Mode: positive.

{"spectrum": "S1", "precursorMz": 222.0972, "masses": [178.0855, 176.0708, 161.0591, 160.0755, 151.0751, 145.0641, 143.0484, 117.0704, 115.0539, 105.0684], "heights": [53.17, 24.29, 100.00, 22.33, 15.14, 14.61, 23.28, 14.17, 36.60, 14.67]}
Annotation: Composition C8H16NO6+; not identified further. A better scan would help confirm this. Some main peaks are unassigned, so the spectrum may be mixed. tR 0.3 min.

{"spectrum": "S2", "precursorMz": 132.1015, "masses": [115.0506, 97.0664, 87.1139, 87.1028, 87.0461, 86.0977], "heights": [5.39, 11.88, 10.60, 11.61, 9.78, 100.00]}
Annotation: Composition C6H14NO2+; not identified further. A better scan would help confirm this. tR 0.3 min.

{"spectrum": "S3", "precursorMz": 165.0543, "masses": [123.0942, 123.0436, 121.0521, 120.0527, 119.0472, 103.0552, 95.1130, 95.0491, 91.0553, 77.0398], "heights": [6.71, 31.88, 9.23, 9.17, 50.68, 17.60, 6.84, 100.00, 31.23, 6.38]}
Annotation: Composition C9H9O3+; not identified further. A better scan would help confirm this. (p = 0.98). tR 0.3 min.
Fragment ions: m/z 95.0491 C6H7O+ (C3H2O2 lost); m/z 123.0436 C7H7O2+ (C2H2O lost)

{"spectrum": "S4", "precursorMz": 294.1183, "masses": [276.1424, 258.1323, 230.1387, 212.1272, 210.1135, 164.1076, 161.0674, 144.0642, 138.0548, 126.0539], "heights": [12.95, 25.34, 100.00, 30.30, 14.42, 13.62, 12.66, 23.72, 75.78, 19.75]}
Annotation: Composition C11H20NO8+; not identified further. tR 0.4 min.

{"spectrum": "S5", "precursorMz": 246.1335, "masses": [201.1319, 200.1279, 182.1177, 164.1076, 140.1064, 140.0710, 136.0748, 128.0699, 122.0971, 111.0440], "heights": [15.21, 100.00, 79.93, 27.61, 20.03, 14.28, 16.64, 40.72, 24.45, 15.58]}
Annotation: [M+H]+ of C11H19NO5; a weak lead is CC(C)CC(C(=O)O)N1CC(O)CC1C(=O)O or something close to it. Likely class: Carboxylic acids and derivatives. (p = 0.51). tR 0.4 min.
Fragment ions: m/z 111.0440 C6H7O2+ (C5H13NO3 lost); m/z 122.0971 C8H12N+ (C3H8O5 lost); m/z 128.0699 C6H10NO2+ (C5H10O3 lost); m/z 136.0748 C8H10NO+ (C3H10O4 lost); m/z 140.0710 C7H10NO2+ (C4H10O3 lost); m/z 140.1064 C8H14NO+ (C3H6O4 lost); m/z 164.1076 C10H14NO+ (CH6O4 lost); m/z 182.1177 C10H16NO2+ (CH2O2 + H2O lost); m/z 200.1279 C10H18NO3+ (CH2O2 lost)
Chance of each structure for C11H19NO5 [M+H]+: 42% CC(C)CC(C(=O)O)N1CC(O)CC1C(=O)O; 3% CC(=O)C(CCC(=O)O)NC(C(=O)O)C(C)C (in silico); 55% something else

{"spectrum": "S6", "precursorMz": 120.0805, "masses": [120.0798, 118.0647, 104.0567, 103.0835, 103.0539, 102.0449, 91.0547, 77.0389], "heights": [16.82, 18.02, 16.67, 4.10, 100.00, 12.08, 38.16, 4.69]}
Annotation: Composition C8H10N+; not identified further. A better scan would help confirm this. (p = 0.98). tR 0.4 min.
Fragment ions: m/z 77.0389 C6H5+ (C2H5N lost); m/z 91.0547 C7H7+ (CH3N lost); m/z 103.0539 C8H7+ (NH3 lost); m/z 120.0798 C8H10N+ precursor

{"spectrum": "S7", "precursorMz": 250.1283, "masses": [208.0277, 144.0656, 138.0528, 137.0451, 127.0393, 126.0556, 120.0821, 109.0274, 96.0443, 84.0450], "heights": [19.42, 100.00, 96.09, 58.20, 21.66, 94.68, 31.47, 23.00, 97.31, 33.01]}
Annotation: Likely formula C10H19NO6 ([M+H]+, ion C10H20NO6+). A better scan would help confirm this. (p = 0.73). tR 0.4 min.
Fragment ions: m/z 84.0450 C4H6NO+ (C6H14O5 lost); m/z 96.0443 C5H6NO+ (C5H14O5 lost); m/z 109.0274 C6H5O2+ (C4H15NO4 lost); m/z 126.0556 C6H8NO2+ (C4H12O4 lost); m/z 127.0393 C6H7O3+ (C4H13NO3 lost); m/z 137.0451 C4H9O5+ (C6H11NO lost); m/z 144.0656 C6H10NO3+ (C4H10O3 lost)
Chance of each structure for C10H19NO6 [M+H]+: 28% Conagenin, CC(O)C(C)C(O)C(=O)NC(C)(CO)C(=O)O; 72% something else

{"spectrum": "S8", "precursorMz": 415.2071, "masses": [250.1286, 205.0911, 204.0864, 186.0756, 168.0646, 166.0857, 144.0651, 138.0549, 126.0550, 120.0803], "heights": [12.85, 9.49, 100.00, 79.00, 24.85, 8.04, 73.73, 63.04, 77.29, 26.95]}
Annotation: Low-mass fragments fit 144.0651 C6H10NO3+, 138.0549 C7H8NO2+, 126.0550 C6H8NO2+, 120.0803 C8H10N+. Formula candidates: C19H31N2O8+ 0.46. tR 0.4 min.

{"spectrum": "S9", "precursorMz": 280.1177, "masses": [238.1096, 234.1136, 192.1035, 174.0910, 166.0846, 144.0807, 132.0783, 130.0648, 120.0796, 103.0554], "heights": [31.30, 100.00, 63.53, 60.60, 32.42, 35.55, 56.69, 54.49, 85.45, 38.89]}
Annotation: Composition C14H18NO5+; not identified further. A better scan would help confirm this. tR 0.5 min.

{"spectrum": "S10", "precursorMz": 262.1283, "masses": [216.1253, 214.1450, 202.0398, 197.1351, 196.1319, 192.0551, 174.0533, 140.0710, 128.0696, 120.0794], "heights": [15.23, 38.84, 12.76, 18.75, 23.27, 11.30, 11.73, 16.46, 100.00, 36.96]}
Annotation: Best ion formula, uncertain: C11H20NO6+. tR 0.5 min.

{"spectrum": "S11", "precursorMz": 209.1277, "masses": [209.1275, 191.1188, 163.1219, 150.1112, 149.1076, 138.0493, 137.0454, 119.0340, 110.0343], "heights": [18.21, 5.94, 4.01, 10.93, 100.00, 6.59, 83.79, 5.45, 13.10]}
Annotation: Best ion formula, uncertain: C11H17N2O2+. tR 0.5 min.

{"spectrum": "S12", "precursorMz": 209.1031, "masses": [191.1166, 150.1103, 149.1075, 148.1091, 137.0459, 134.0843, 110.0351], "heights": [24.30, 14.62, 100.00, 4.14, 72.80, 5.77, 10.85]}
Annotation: Likely formula C9H12N4O2 ([M+H]+, ion C9H13N4O2+). tR 0.6 min.

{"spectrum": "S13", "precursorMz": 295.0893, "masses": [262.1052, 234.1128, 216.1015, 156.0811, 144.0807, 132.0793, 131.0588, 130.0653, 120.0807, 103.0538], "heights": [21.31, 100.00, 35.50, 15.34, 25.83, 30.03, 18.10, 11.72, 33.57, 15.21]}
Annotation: Low-mass fragments fit 156.0811 C11H10N+, 144.0807 C10H10N+, 130.0653 C9H8N+, 103.0538 C8H7+. tR 0.6 min.

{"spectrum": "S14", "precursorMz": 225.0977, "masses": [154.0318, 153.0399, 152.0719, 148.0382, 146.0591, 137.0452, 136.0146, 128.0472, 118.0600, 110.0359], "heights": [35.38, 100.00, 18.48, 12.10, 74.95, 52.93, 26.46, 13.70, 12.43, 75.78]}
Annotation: Best ion formula, uncertain: C9H13N4O3+. (p = 0.79). tR 0.7 min.
Fragment ions: m/z 110.0359 C6H6O2+•; m/z 118.0600 C3H8N3O2+ (C6H5NO lost); m/z 137.0452 C5H5N4O+ (C4H8O2 lost); m/z 148.0382 C8H6NO2+ (CH7N3O lost); m/z 153.0399 C5H5N4O2+ (C4H8O lost)
Chance of each structure for C9H12N4O3 [M+H]+: 6% CC(O)CCn1cnc2[nH]c(=O)[nH]c2c1=O (in silico); 4% CC(O)CCn1c(=O)[nH]c2c(=O)[nH]cnc21 (in silico); 3% CCn1c(=O)c2[nH]cnc2n(C(C)O)c1=O (in silico); 3% CCn1c(=O)n(CCO)c(=O)c2[nH]cnc21 (in silico); 84% something else

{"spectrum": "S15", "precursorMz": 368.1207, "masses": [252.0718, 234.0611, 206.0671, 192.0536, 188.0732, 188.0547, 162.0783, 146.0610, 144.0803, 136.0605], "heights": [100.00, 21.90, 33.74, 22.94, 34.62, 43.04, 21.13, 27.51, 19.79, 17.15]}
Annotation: Likely formula C14H17N5O7 ([M+H]+, ion C14H18N5O7+). (p = 0.77). tR 0.7 min.
Fragment ions: m/z 144.0803 C10H10N+; m/z 162.0783 C9H10N2O+•; m/z 188.0547 C7H10NO5+ (C7H8N4O2 lost); m/z 206.0671 C8H8N5O2+ (C6H10O5 lost); m/z 252.0718 C9H10N5O4+ (C5H8O3 lost)
Chance of each structure for C14H17N5O7 [M+H]+: 12% O=C(O)CC(Nc1ncnc2c1ncn2C1CC(O)C(CO)O1)C(=O)O (in silico); 88% something else

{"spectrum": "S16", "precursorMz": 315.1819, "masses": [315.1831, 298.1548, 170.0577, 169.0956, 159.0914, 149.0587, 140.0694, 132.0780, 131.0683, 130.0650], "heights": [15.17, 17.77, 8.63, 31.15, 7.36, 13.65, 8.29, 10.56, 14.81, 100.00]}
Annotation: Likely formula C17H22N4O2 ([M+H]+, ion C17H23N4O2+). A better scan would help confirm this. (p = 0.85). tR 0.7 min.
Fragment ions: m/z 130.0650 C9H8N+ (C8H15N3O2 lost); m/z 149.0587 C9H9O2+ (C8H14N4 lost); m/z 159.0914 C10H11N2+ (C7H12N2O2 lost); m/z 298.1548 C17H20N3O2+ (NH3 lost); m/z 315.1831 C17H23N4O2+ precursor

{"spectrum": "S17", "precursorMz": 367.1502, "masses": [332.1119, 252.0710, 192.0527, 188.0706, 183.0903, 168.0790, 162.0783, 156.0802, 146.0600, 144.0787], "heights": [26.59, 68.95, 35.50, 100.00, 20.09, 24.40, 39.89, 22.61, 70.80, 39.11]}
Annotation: Likely 1-beta-D-Glucopyranosyl-L-tryptophan, NC(Cc1cn(C2OC(CO)C(O)C(O)C2O)c2ccccc12)C(=O)O or a close isomer (C17H22N2O7, [M+H]+). (p = 0.78). tR 0.8 min.
Fragment ions: m/z 146.0600 C9H8NO+; m/z 156.0802 C11H10N+; m/z 162.0783 C9H10N2O+•; m/z 183.0903 C12H11N2+ (C5H12O7 lost); m/z 188.0706 C11H10NO2+ (C6H13NO5 lost); m/z 192.0527 C9H8N2O3+•; m/z 332.1119 C17H18NO6+ (H2O + NH3 lost)
Chance of each structure for C17H22N2O7 [M+H]+: 47% 1-beta-D-Glucopyranosyl-L-tryptophan, NC(Cc1cn(C2OC(CO)C(O)C(O)C2O)c2ccccc12)C(=O)O; 9% Tryptophan 2-C-mannoside, NC(Cc1c(C2OC(CO)C(O)C(O)C2O)[nH]c2ccccc12)C(=O)O; 4% NC(Cc1c[nH]c2ccccc12)C(=O)OC1C(O)OC(CO)C(O)C1O; 40% something else

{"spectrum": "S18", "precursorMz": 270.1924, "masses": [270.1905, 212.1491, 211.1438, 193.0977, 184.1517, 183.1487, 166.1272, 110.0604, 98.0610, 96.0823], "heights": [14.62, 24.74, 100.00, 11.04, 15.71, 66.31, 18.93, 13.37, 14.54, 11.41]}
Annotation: Best ion formula, uncertain: C12H24N5O2+. (p = 0.59). tR 0.8 min.
Fragment ions: m/z 110.0604 C6H8NO+ (C6H16N4O lost); m/z 183.1487 C10H19N2O+ (C2H5N3O lost); m/z 211.1438 C11H19N2O2+ (CH5N3 lost); m/z 270.1905 C12H24N5O2+ precursor
Chance of each structure for C12H23N5O2 [M+H]+: 40% cyclo(L-Leu-Arg), CC(C)CC1NC(=O)C(CCCNC(=N)N)NC1=O; 60% something else

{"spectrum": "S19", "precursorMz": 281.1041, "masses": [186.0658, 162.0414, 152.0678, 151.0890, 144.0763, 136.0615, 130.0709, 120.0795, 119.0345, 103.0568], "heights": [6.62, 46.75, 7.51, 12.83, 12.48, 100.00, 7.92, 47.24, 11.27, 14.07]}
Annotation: Low-mass fragments fit 144.0763 C5H10N3O2+, 136.0615 C5H6N5+. tR 0.9 min.

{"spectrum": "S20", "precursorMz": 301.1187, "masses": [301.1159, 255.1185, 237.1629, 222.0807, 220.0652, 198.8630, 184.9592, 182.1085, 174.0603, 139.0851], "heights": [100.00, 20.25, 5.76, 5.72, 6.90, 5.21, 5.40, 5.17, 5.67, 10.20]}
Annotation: Best ion formula, uncertain: C16H17N2O4+. A better scan would help confirm this. tR 1.3 min.

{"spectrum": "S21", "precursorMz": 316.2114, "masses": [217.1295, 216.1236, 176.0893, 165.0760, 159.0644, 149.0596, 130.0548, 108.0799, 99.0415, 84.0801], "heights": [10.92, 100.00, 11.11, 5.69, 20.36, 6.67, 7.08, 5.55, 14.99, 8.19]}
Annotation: Likely formula C16H29NO5 ([M+H]+, ion C16H30NO5+). (p = 0.76). tR 1.4 min.
Fragment ions: m/z 84.0801 C5H10N+; m/z 108.0799 C7H10N+; m/z 149.0596 C9H9O2+ (C7H21NO3 lost); m/z 159.0644 C7H11O4+ (C9H19NO lost); m/z 165.0760 C6H13O5+ (C10H17N lost); m/z 216.1236 C10H18NO4+ (C6H12O lost)
Chance of each structure for C16H29NO5 [M+H]+: 44% COC(=O)CCC(=O)OCCN1C(C)(C)CC(O)CC1(C)C; 19% C=C(CC(=O)OC)OOCCN1C(C)(C)CC(O)CC1(C)C; 37% something else

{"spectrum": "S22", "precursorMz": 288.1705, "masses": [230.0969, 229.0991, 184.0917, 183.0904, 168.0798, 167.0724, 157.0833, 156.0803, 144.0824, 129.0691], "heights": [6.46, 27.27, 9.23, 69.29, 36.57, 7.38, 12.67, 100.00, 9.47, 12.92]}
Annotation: Best ion formula, uncertain: C16H22N3O2+. (p = 0.62). tR 2.0 min.
Fragment ions: m/z 129.0691 C10H9+ (C6H13N3O2 lost); m/z 156.0803 C11H10N+ (C5H12N2O2 lost); m/z 168.0798 C12H10N+ (C4H12N2O2 lost); m/z 183.0904 C12H11N2+ (C4H11NO2 lost)

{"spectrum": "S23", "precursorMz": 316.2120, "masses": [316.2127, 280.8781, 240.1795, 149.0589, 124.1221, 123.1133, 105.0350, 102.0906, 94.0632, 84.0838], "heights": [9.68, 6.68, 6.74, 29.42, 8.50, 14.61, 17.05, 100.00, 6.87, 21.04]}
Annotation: Best ion formula, uncertain: C16H30NO5+. (p = 0.54). tR 2.1 min.
Fragment ions: m/z 102.0906 C5H12NO+; m/z 149.0589 C9H9O2+ (C7H21NO3 lost); m/z 316.2127 C16H30NO5+ precursor

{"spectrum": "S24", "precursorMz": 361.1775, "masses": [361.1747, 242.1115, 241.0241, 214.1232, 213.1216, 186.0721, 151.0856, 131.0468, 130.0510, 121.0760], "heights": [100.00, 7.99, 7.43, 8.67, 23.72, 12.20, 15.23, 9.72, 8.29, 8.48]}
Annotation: Low-mass fragments fit 121.0760 C7H9N2+. tR 2.3 min.

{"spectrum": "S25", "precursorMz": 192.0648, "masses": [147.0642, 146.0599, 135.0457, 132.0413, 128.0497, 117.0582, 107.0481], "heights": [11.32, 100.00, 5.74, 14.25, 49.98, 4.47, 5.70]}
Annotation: [M+H]+ of C10H9NO3; best candidate, uncertain: (2-oxo-2,3-dihydro-1H-indol-3-yl)acetic acid, O=C(O)CC1C(O)=Nc2ccccc21. A better scan would help confirm this. (p = 0.58). tR 2.4 min.
Fragment ions: m/z 107.0481 C7H7O+ (C3H3NO2 lost); m/z 128.0497 C9H6N+ (CH2O2 + H2O lost); m/z 146.0599 C9H8NO+ (CH2O2 lost)
Chance of each structure for C10H9NO3 [M+H]+: 58% (2-oxo-2,3-dihydro-1H-indol-3-yl)acetic acid, O=C(O)CC1C(O)=Nc2ccccc21; 8% 3-(2-hydroxyacetyl)-1,3-dihydroindol-2-one, O=C(CO)C1C(=O)Nc2ccccc21; 34% something else

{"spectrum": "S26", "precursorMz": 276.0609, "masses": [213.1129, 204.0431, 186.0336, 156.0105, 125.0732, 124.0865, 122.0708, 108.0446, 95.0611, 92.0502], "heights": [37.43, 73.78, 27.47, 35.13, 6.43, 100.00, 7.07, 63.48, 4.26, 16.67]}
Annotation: Best ion formula, uncertain: C12H10N3O5+. A better scan would help confirm this. tR 2.5 min.

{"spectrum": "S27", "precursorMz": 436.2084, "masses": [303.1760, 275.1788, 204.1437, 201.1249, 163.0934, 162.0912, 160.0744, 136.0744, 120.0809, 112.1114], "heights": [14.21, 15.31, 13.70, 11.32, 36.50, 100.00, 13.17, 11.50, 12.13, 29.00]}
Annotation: Low-mass fragments fit 120.0809 C8H10N+, 112.1114 C7H14N+. tR 2.5 min.

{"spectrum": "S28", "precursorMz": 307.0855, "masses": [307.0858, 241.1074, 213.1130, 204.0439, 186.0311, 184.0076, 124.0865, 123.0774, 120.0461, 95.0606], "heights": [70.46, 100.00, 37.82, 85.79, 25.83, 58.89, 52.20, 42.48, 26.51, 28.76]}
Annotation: [M+H]+ of C13H14N4O3S; best candidate, uncertain: Cc1cc(C)nc(NS(=O)(=O)c2ccc(NC=O)cc2)n1. Likely class: Benzene and substituted derivatives. (p = 0.69). tR 2.6 min.
Fragment ions: m/z 95.0606 C5H7N2+; m/z 124.0865 C6H10N3+ (C7H5NO3S lost); m/z 186.0311 C11H6O3+•; m/z 204.0439 C6H10N3O3S+ (C7H5N lost); m/z 213.1130 C12H13N4+ (CH2O3S lost); m/z 241.1074 C13H13N4O+ (H2O2S lost); m/z 307.0858 C13H15N4O3S+ precursor
Chance of each structure for C13H14N4O3S [M+H]+: 69% Cc1cc(C)nc(NS(=O)(=O)c2ccc(NC=O)cc2)n1; 31% something else

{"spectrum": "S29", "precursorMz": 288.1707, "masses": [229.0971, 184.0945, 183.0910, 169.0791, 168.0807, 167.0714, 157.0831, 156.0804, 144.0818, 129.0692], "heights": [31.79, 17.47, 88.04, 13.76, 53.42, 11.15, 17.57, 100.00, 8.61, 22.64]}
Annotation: Best ion formula, uncertain: C16H22N3O2+. (p = 0.62). tR 2.6 min.
Fragment ions: m/z 129.0692 C10H9+ (C6H13N3O2 lost); m/z 156.0804 C11H10N+ (C5H12N2O2 lost); m/z 168.0807 C12H10N+ (C4H12N2O2 lost); m/z 183.0910 C12H11N2+ (C4H11NO2 lost); m/z 229.0971 C13H13N2O2+ (C3H9N lost)

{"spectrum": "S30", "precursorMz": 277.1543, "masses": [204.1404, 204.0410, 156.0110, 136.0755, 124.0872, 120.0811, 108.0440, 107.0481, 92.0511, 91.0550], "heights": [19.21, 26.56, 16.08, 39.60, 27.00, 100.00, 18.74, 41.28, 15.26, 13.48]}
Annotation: Likely formula C15H20N2O3 ([M+H]+, ion C15H21N2O3+). (p = 0.80). tR 2.6 min.
Fragment ions: m/z 91.0550 C7H7+ (C8H14N2O3 lost); m/z 107.0481 C7H7O+ (C8H14N2O2 lost); m/z 108.0440 C6H6NO+ (C9H15NO2 lost); m/z 120.0811 C8H10N+ (C7H11NO3 lost); m/z 136.0755 C8H10NO+ (C7H11NO2 lost)
Chance of each structure for C15H20N2O3 [M+H]+: 5% CCC(C)C1NC(=O)C(Cc2ccc(O)cc2)NC1=O; 5% Cyclo(Tyr-Leu), CC(C)CC1NC(=O)C(Cc2ccc(O)cc2)NC1=O; 90% something else

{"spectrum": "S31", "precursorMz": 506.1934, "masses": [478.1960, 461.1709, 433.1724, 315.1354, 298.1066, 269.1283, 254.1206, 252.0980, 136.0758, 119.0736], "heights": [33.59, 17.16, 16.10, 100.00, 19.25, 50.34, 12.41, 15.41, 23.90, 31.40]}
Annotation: Likely formula C27H27N3O7 ([M+H]+, ion C27H28N3O7+). A better scan would help confirm this. (p = 0.78). tR 2.7 min.
Fragment ions: m/z 119.0736 C8H9N+•; m/z 136.0758 C8H10NO+; m/z 252.0980 C11H14N3O4+; m/z 269.1283 C16H17N2O2+; m/z 298.1066 C17H16NO4+; m/z 315.1354 C20H17N3O+•; m/z 461.1709 C26H25N2O6+ (CH3NO lost); m/z 478.1960 C26H28N3O6+ (CO lost)

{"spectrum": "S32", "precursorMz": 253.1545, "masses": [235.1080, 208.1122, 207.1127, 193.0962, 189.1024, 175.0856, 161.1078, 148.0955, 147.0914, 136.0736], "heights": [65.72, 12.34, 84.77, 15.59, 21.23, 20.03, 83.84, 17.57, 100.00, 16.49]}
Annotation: Best ion formula, uncertain: C13H21N2O3+. (p = 0.64). tR 2.7 min.
Fragment ions: m/z 147.0914 C9H11N2+ (C4H10O3 lost); m/z 161.1078 C10H13N2+ (C3H8O3 lost); m/z 175.0856 C10H11N2O+ (C3H10O2 lost); m/z 189.1024 C11H13N2O+ (C2H8O2 lost); m/z 193.0962 C10H13N2O2+ (C3H8O lost); m/z 207.1127 C11H15N2O2+ (C2H6O lost)

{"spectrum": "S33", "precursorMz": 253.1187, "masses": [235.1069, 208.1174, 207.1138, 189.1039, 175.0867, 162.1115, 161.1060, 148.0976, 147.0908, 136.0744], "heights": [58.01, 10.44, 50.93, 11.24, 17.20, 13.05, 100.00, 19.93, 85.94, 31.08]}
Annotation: Likely formula C12H16N2O4 ([M+H]+, ion C12H17N2O4+). A better scan would help confirm this. (p = 0.70). tR 2.7 min.
Fragment ions: m/z 136.0744 C8H10NO+ (C4H7NO3 lost); m/z 147.0908 C9H11N2+ (C3H6O4 lost); m/z 161.1060 C10H13N2+ (C2H4O4 lost); m/z 175.0867 C10H11N2O+ (C2H6O3 lost); m/z 235.1069 C12H15N2O3+ (H2O lost)
Chance of each structure for C12H16N2O4 [M+H]+: 15% CC(N)C(=O)NC(Cc1ccc(O)cc1)C(=O)O; 5% H-Beta-Ala-Tyr-OH, NCCC(=O)NC(Cc1ccc(O)cc1)C(=O)O; 80% something else

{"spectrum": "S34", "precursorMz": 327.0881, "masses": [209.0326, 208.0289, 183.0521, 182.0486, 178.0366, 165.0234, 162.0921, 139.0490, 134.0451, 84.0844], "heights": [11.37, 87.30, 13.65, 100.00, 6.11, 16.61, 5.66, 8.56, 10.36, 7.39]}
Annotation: Likely formula C11H14N6O4S ([M+H]+, ion C11H15N6O4S+). (p = 0.72). tR 2.7 min.
Fragment ions: m/z 139.0490 C6H7N2O2+ (C5H8N4O2S lost); m/z 165.0234 C6H5N4S+ (C5H10N2O4 lost); m/z 208.0289 C7H6N5OS+ (C4H9NO3 lost)
Chance of each structure for C11H14N6O4S [M+H]+: 50% CSc1nc(NC(=O)NC(C(=O)O)C(C)O)c2[nH]cnc2n1; 50% something else

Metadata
Species: Mus musculus
Instrument: impact
Method: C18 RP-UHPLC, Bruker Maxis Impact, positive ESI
Extract: methanol-water (1:1)
Material: caecum tissue
Health: healthy
Dataset: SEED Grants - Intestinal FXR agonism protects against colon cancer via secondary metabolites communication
